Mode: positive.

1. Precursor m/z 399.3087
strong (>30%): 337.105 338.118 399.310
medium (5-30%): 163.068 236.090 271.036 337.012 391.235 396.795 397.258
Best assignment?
Best ion formula, uncertain: C21H44NaO5+. Another ion of the same compound would help confirm this. Some main peaks are unassigned, so the spectrum may be mixed. Eluted at 7.0 min.

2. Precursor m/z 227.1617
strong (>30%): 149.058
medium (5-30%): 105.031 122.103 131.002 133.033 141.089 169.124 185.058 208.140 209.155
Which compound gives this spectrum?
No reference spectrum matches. Formula: undetermined. Eluted at 4.6 min.

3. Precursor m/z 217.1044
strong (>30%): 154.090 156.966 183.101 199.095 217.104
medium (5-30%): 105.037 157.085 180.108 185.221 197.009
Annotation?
Best ion formula, uncertain: C6H13N6O3+. Some main peaks are unassigned, so the spectrum may be mixed. Eluted at 5.9 min.

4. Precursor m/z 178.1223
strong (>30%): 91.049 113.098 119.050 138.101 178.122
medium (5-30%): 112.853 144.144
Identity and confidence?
Best ion formula, uncertain: C11H16NO+. Eluted at 7.9 min.

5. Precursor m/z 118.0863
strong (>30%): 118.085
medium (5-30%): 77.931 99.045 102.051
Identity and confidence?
Best ion formula, uncertain: C5H12NO2+. Eluted at 8.2 min.

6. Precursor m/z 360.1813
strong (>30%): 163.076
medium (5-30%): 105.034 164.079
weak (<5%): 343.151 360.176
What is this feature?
Tentatively Di(propylene glycol) dibenzoate, CC(COCC(C)OC(=O)c1ccccc1)OC(=O)c1ccccc1 (C20H22O5, [M+NH4]+). Likely class: Benzene and substituted derivatives. This scan alone may not settle the call. Eluted at 9.0 min.
Chance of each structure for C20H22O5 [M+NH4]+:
- 0.56 Di(propylene glycol) dibenzoate, CC(COCC(C)OC(=O)c1ccccc1)OC(=O)c1ccccc1
- 0.10 2-(2-benzoyloxypropoxy)propyl benzoate, CC(COC(=O)c1ccccc1)OCC(C)OC(=O)c1ccccc1
- 0.05 2-(1-benzoyloxypropan-2-yloxy)propyl benzoate, CC(COC(=O)c1ccccc1)OC(C)COC(=O)c1ccccc1
- 0.04 3-(3-benzoyloxypropoxy)propyl benzoate, O=C(OCCCOCCCOC(=O)c1ccccc1)c1ccccc1
- 0.25 other
Assigned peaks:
- 105.034 C7H5O+
- 163.076 C10H11O2+
- 360.176 C20H26NO5+ precursor

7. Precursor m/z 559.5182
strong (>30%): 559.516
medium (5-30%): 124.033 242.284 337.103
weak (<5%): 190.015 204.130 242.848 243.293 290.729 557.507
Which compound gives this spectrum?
Composition C34H68N2NaO2+; not identified further. Another ion of the same compound would help confirm this. Eluted at 9.3 min.

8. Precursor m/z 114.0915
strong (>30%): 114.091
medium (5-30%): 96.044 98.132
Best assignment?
Best ion formula, uncertain: C6H12NO+. Another ion of the same compound would help confirm this. Eluted at 5.2 min.

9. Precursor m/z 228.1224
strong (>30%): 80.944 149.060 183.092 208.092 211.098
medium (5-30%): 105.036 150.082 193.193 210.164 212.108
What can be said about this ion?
Composition C11H18NO4+; not identified further. This scan alone may not settle the call. Some main peaks are unassigned, so the spectrum may be mixed. Eluted at 5.3 min.

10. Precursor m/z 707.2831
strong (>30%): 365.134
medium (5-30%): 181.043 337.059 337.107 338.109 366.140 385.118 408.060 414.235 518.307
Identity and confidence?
Best ion formula, uncertain: C40H44NaO10+. Another ion of the same compound would help confirm this. Eluted at 5.9 min.
Assigned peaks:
- 385.118 C26H18NaO2+
- 408.060 C23H13NaO6+•

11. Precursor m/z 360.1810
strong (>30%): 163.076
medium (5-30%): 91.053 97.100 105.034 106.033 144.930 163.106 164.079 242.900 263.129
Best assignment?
Composition C20H26NO5+; not identified further. This scan alone may not settle the call. Eluted at 7.8 min.
Assigned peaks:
- 97.100 C7H13+
- 105.034 C7H5O+
- 163.076 C10H11O2+
- 263.129 C15H19O4+ loss of C5H7NO

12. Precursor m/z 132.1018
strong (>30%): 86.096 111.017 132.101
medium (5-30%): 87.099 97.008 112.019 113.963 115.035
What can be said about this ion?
Composition C6H14NO2+; not identified further. This scan alone may not settle the call. Eluted at 7.3 min.

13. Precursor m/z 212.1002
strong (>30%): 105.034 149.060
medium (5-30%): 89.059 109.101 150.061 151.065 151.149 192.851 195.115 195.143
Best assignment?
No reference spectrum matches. Formula: undetermined. Low-mass fragments fit 89.059 C4H9O2+. Eluted at 4.6 min.

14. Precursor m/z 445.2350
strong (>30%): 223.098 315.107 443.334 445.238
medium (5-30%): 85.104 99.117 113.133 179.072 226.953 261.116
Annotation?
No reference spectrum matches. Formula: undetermined. Low-mass fragments fit 113.133 C8H17+, 99.117 C7H15+. Eluted at 9.7 min.

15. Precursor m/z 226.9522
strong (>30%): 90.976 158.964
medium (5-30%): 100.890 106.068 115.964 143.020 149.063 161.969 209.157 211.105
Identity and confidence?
Likely inorganic or metal-containing ion. This scan alone may not settle the call. Eluted at 9.8 min.

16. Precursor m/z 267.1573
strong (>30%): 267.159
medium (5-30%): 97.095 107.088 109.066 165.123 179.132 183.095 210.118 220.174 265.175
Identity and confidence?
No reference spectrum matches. Formula: undetermined. Eluted at 5.2 min.

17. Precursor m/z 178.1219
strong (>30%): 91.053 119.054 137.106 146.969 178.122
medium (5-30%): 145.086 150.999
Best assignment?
Composition C11H16NO+; not identified further. This scan alone may not settle the call. Eluted at 8.1 min.

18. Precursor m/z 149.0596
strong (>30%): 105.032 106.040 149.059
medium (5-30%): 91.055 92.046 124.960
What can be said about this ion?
C9H9O2+; most likely C9H8O2 as [M+H]+. No structure assigned. Eluted at 8.4 min.

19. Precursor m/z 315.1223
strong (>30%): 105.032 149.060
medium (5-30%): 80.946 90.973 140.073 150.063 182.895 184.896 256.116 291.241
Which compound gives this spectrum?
[M+H]+ of C18H18O5, probably Diethylene glycol dibenzoate, O=C(OCCOCCOC(=O)c1ccccc1)c1ccccc1. Eluted at 9.5 min.

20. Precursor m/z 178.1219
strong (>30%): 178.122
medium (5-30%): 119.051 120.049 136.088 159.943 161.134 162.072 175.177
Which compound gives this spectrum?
Best ion formula, uncertain: C11H16NO+. This scan alone may not settle the call. Eluted at 8.1 min.

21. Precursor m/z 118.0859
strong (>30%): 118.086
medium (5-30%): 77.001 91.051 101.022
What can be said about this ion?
Best ion formula, uncertain: C5H12NO2+. This scan alone may not settle the call. Eluted at 5.1 min.

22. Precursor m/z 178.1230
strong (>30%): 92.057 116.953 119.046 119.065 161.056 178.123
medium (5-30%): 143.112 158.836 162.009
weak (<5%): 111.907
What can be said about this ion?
Best ion formula, uncertain: C11H16NO+. This scan alone may not settle the call. Some main peaks are unassigned, so the spectrum may be mixed. Eluted at 4.8 min.

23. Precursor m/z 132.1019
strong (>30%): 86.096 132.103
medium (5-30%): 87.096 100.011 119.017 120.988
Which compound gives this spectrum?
C6H14NO2+; most likely C6H13NO2 as [M+H]+. No structure assigned. Eluted at 7.2 min.

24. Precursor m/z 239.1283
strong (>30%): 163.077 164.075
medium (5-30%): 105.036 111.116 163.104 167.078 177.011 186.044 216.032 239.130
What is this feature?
Composition C13H19O4+; not identified further. This scan alone may not settle the call. Some main peaks are unassigned, so the spectrum may be mixed. Eluted at 5.2 min.

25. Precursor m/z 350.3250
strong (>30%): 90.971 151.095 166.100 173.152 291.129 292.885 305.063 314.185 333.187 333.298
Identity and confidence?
Best ion formula, uncertain: C19H44NO4+. This scan alone may not settle the call. Some main peaks are unassigned, so the spectrum may be mixed. Eluted at 6.9 min.

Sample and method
Source: Homo sapiens
Instrument: maXis
Preparation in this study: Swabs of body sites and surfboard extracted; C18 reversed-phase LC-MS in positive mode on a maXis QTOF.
Sample metadata: material: skin swab: Naval; method: C18 reversed phase, positive mode, maXis
Title: Surferbiome Ireland
